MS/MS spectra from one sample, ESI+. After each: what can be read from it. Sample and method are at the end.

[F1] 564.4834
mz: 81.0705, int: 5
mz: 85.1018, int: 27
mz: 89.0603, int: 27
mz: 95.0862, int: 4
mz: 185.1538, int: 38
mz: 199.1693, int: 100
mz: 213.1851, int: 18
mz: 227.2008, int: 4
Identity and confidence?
Tentative formulas, best first: C31H66NO7+, score 0.74. Top candidate: [M+NH4]+ of C31H62O7. Assuming C31H66NO7+: main product ions: 227.2008 C14H27O2+, 213.1851 C13H25O2+, 199.1693 C12H23O2+, 185.1538 C11H21O2+, 95.0862 C7H11+, 85.1018 C6H13+, 81.0705 C6H9+. Retention time: 12.5 min.

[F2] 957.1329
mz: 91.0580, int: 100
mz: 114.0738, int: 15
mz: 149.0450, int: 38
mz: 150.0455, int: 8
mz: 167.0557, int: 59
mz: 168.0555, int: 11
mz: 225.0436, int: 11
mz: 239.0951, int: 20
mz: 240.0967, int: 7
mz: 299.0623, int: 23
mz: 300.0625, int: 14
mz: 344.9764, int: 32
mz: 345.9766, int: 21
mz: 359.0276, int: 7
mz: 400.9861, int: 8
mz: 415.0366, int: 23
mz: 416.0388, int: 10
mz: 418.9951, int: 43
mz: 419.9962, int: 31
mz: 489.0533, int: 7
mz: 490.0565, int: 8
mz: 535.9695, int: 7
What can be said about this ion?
By mass alone: 168.0555 C10H6N3+, 149.0450 C5H9O5+. Retention time: 12.5 min.

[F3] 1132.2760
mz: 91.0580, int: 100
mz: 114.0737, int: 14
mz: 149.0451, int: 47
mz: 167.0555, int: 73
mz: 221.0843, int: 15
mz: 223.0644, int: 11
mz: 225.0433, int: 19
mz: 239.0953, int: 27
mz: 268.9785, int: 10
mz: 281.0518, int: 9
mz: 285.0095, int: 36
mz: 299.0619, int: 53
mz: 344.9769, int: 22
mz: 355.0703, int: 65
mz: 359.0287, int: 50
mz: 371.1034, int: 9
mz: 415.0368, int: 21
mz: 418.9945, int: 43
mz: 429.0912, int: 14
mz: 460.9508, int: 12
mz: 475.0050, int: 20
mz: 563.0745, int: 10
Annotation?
Likely siloxane background ion. Retention time: 12.7 min.

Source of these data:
Source given for the study: environmental samples
Instrument: Q Exactive
Preparation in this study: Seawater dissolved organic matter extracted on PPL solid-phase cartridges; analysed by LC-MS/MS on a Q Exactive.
Sample: extract: PPL solid phase extraction; setting: coastal survey (SMART); material: seawater dissolved organic matter (PPL extract)
Study: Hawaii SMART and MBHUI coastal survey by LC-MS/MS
Keywords: DOM, Hawaii, Non-targeted LC-MS/MS
